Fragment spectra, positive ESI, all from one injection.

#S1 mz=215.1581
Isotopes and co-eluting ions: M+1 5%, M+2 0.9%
# LARGE, > 33 %
74.097 [C4H12N+ (piece *N(CC)CC)]	215.158 [C11H23N2S+ precursor]
# MEDIUM, 8–33 %
83.086 [C6H11+ (piece *C1CCCCC1)]	116.053 [C5H10NS+ (piece *C(=S)N(CC)CC)]
# SMALL, ≤ 8 %
55.055 [C4H7+]	59.991 [CH2NS+]	88.022 [C3H6NS+]	142.069 [C7H12NS+ (piece *C(=S)NC1CCCCC1)]
Annotation?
Likely 3-cyclohexyl-1,1-diethylthiourea, CCN(CC)C(=S)NC1CCCCC1 (C11H22N2S, [M+H]+). Likely class: Thioureas. Retention time: 3.0 min.
Chance of each structure for C11H22N2S [M+H]+: 3-cyclohexyl-1,1-diethylthiourea, CCN(CC)C(=S)NC1CCCCC1, p=0.77; not listed, p=0.23

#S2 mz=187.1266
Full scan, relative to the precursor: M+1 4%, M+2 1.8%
# LARGE, > 33 %
88.022 [C3H6NS+ loss of C6H13N]	187.127 [C9H19N2S+ precursor]
# MEDIUM, 8–33 %
55.055 [C4H7+]	83.086 [C6H11+ (piece *C1CCCCC1)]
# SMALL, ≤ 8 %
72.999	105.049	142.069 [C7H12NS+ loss of C2H7N]	145.102
Best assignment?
Likely 3-cyclohexyl-1,1-dimethylthiourea, CN(C)C(=S)NC1CCCCC1 (C9H18N2S, [M+H]+). Retention time: 3.1 min.
Chance of each structure for C9H18N2S [M+H]+: 3-cyclohexyl-1,1-dimethylthiourea, CN(C)C(=S)NC1CCCCC1, p=0.77; not listed, p=0.23

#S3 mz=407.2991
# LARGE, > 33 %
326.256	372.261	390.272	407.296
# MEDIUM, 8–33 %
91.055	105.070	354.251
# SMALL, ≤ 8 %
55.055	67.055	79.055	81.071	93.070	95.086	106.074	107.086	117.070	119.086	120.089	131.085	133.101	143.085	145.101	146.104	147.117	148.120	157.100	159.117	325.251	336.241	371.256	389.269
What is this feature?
Mass differences fit NH3 to 390.272, H2O + NH3 to 372.261. Low-mass fragments fit 145.101 C11H13+, 119.086 C9H11+, 105.070 C8H9+, 93.070 C7H9+, 91.055 C7H7+, 81.071 C6H9+, 79.055 C6H7+, 67.055 C5H7+. Retention time: 3.1 min.

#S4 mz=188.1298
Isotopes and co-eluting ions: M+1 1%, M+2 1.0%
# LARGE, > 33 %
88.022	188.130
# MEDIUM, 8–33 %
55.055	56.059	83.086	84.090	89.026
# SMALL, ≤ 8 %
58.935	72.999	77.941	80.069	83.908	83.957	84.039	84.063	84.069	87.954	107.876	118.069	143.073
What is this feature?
Likely 3-cyclohexyl-1,1-dimethylthiourea, CN(C)C(=S)NC1CCCCC1 (C9H18N2S, [M+H]+). The selected precursor is its M+1 isotope peak. Retention time: 3.2 min.

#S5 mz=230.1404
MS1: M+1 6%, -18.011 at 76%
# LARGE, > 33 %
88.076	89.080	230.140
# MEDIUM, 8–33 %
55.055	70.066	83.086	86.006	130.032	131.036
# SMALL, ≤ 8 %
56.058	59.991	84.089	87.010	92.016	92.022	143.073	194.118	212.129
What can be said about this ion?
Tentatively N-cyclohexylmorpholine-4-carbothioamide, S=C(NC1CCCCC1)N1CCOCC1 (C11H20N2OS, [M+H]+). Likely class: Oxazinanes. The selected precursor is its M+1 isotope peak. Retention time: 3.2 min.

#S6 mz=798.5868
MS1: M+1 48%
# LARGE, > 33 %
355.263 [C24H35O2+]	373.274 [C24H37O3+]	391.284 [C24H39O4+]	408.311 [C24H42NO4+]
# MEDIUM, 8–33 %
93.071 [C7H9+]	105.070 [C8H9+]	107.086 [C8H11+]	119.086 [C9H11+]	145.101 [C11H13+]	309.257 [C23H33+]	337.253 [C24H33O+]	798.591 [C48H80NO8+ precursor]
# SMALL, ≤ 8 %
55.055	67.055 [C5H7+]	79.055 [C6H7+]	81.071 [C6H9+]	91.055 [C7H7+]	95.086 [C7H11+]	109.102 [C8H13+]	121.102	131.085 [C10H11+]	133.101 [C10H13+]	143.086	147.117 [C11H15+]	149.133	157.101 [C12H13+]	159.117 [C12H15+]	171.117	199.148
What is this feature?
Likely 12-Ketolithocholic acid, CC(CCC(=O)O)C1CCC2C3CCC4CC(O)CCC4(C)C3CC(=O)C12C or a close isomer (C24H38O4, [2M+NH4]+). Likely class: Steroids and steroid derivatives. This ion alone may not settle the call. Retention time: 3.3 min.

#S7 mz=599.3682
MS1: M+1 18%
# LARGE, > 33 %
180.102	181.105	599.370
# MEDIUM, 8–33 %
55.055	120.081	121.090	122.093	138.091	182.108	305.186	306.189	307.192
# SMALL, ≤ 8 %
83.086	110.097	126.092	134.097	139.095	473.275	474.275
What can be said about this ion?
Low-mass fragments fit 120.081 C8H10N+, 55.055 C4H7+. Possible markers: 120.081 (phenylalanine immonium). Retention time: 3.3 min.

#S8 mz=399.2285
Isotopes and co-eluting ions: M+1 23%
# LARGE, > 33 %
107.050 [C7H7O+]	108.081 [C7H10N+]	168.102 [C9H14NO2+]	293.186 [C16H25N2O3+]	399.228 [C23H31N2O4+ precursor]
# MEDIUM, 8–33 %
150.091 [C9H12NO+]	274.143 [C16H20NO3+]	275.176 [C16H23N2O2+]
# SMALL, ≤ 8 %
55.019	55.055 [C4H7+]	79.055	83.086 [C6H11+]	95.050 [C6H7O+]	105.045	122.097	126.092
Identity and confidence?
C23H31N2O4+; most likely C23H30N2O4 as [M+H]+. No structure assigned. Retention time: 3.4 min.

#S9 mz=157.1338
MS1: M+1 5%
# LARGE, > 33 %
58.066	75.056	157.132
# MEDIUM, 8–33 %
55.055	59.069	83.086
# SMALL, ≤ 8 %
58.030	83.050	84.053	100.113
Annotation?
Low-mass fragments fit 100.113 C6H14N+, 83.086 C6H11+, 75.056 C2H7N2O+, 58.066 C3H8N+, 58.030 C2H4NO+, 55.055 C4H7+. Retention time: 3.5 min.

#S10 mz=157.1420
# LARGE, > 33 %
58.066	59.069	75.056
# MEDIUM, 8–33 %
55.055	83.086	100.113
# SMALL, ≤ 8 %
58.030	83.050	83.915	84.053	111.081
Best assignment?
Likely Triacetonamine, CC1(C)CC(=O)CC(C)(C)N1 (C9H17NO, [M+H]+). The selected precursor is its M+1 isotope peak. The spectrum may be mixed. Retention time: 3.5 min.

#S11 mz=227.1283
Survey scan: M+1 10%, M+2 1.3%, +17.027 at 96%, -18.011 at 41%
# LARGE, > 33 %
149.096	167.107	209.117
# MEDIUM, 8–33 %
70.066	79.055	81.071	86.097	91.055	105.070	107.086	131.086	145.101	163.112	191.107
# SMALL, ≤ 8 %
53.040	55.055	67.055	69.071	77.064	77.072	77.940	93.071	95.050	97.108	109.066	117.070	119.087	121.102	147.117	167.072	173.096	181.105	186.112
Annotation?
Mass differences fit H2O to 209.117, 2 H2O to 191.107, C2H4O2 to 167.107, CH2O2 + H2O to 163.112. Low-mass fragments fit 163.112 C11H15O+, 107.086 C8H11+, 105.070 C8H9+, 93.071 C7H9+, 91.055 C7H7+, 86.097 C5H12N+, 81.071 C6H9+, 79.055 C6H7+, 70.066 C4H8N+. Retention time: 3.6 min.

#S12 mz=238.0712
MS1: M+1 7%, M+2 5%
# LARGE, > 33 %
142.050 [C6H8NO3+ loss of C5H4O2]
# MEDIUM, 8–33 %
68.050 [C4H6N+]	84.045 [C4H6NO+]	114.055 [C5H8NO2+]	164.071 [C9H10NO2+ loss of C2H2O3]	170.045 [C7H8NO4+ loss of C4H4O]	192.066 [C10H10NO3+ loss of CH2O2]	238.072 [C11H12NO5+ precursor]
# SMALL, ≤ 8 %
73.011	79.055 [C6H7+]	81.034 [C5H5O+]	94.066	96.045 [C5H6NO+]	107.049 [C7H7O+]	145.032	164.107	192.102	210.112	220.096
Annotation?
Tentatively O=C(CN1C(=O)CCC1C(=O)O)c1ccco1 (C11H11NO5, [M+H]+). Likely class: Carboxylic acids and derivatives. Retention time: 3.9 min.
Chance of each structure for C11H11NO5 [M+H]+: O=C(CN1C(=O)CCC1C(=O)O)c1ccco1, p=0.67; not listed, p=0.33

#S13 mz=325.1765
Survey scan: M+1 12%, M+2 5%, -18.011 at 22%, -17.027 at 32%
# LARGE, > 33 %
136.076 [C8H10NO+]	164.071 [C9H10NO2+]	182.081 [C9H12NO3+]
# MEDIUM, 8–33 %
126.092 [C7H12NO+]	325.176 [C16H25N2O5+ precursor]
# SMALL, ≤ 8 %
55.055 [C4H7+]	83.086	126.056
Annotation?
Tentative composition C16H25N2O5+. This spectrum alone may not be enough to confirm it. Retention time: 4.0 min.

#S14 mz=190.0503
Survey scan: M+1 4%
# LARGE, > 33 %
162.055 [C9H8NO2+ loss of CO]	190.050 [C10H8NO3+ precursor]
# MEDIUM, 8–33 %
116.050 [C8H6N+ loss of C2H2O3]
# SMALL, ≤ 8 %
89.039 [C7H5+]	148.076	149.024 [C8H5O3+ loss of C2H3N]	173.081
What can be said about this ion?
Tentatively Kynurenic acid, O=C(O)c1cc(=O)c2ccccc2[nH]1 (C10H7NO3, [M+H]+). This spectrum alone may not be enough to confirm it. Retention time: 4.2 min.
Chance of each structure for C10H7NO3 [M+H]+: Kynurenic acid, O=C(O)c1cc(=O)c2ccccc2[nH]1, p=0.56; not listed, p=0.44

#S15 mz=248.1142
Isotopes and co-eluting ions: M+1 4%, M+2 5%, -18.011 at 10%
# LARGE, > 33 %
248.114 [C10H18NO6+ precursor]
# MEDIUM, 8–33 %
135.117	202.072 [C8H12NO5+ loss of C2H6O]
# SMALL, ≤ 8 %
58.936	71.037	71.087	77.945	79.055 [C6H7+]	80.987	82.066 [C5H8N+]	93.070 [C7H9+]	96.069	107.880	165.992	177.128	186.077 [C8H12NO4+ loss of C2H6O2]	189.101	195.140	204.114	213.149	214.072 [C9H12NO5+ loss of CH6O]	215.080 [C9H13NO5+•]	216.088	217.096	230.103 [C10H16NO5+ loss of H2O]	239.216
What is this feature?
Tentative composition C10H18NO6+. A better scan would help confirm this. Retention time: 4.3 min.

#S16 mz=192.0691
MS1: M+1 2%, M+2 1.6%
# LARGE, > 33 %
61.012 [C2H5S+]	86.061 [C4H8NO+]	98.060 [C5H8NO+ loss of C2H6O2S]	104.053 [C4H10NS+ loss of C3H4O3]	119.017 [C4H7O2S+ loss of C3H7NO]	144.066 [C6H10NO3+ loss of CH4S]	150.058 [C5H12NO2S+ loss of C2H2O]	174.067	174.113
# MEDIUM, 8–33 %
56.050 [C3H6N+]	57.034 [C3H5O+]	74.061 [C3H8NO+]	75.027 [C3H7S+]	77.887	77.892	77.896	77.940	77.957	77.964	89.031	119.061	146.063	192.068 [C7H14NO3S+ precursor]
Best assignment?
Ion formula C7H14NO3S+; adduct and structure open. Likely class: Carboxylic acids and derivatives. Retention time: 4.6 min.

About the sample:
Organism or sample type: Homo sapiens
Mass spectrometer: Thermo Q Exactive HF hybrid Orbitrap
Study design: Global polar stool metabolomics in children at high risk of peanut allergy, comparing those who developed peanut allergy with those who stayed tolerant. Stool was sampled in infancy and again in mid-childhood from the same children.
Clinical group: not peanut allergic (tolerant)
Material: feces
Run details: allergic infant: Tolerant 8 yrs; chromatography: HILIC; SeQuant ZIC-pHILIC (150 x 2.1 mm,5um)
Study: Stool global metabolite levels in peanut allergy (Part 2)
